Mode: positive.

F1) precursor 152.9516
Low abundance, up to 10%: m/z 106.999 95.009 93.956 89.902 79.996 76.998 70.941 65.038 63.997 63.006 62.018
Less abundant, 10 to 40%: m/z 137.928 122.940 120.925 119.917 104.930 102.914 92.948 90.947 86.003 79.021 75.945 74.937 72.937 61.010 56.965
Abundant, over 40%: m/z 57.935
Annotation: Likely inorganic or metal-containing ion. Observed at 1.0 min.

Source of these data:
Method: Orbitrap ID-X, LC-MS/MS
Run type: blank
Study: MZmine-GNPS FBMN-IIMN Workshop Prague 2021 Raw and Processeed Data
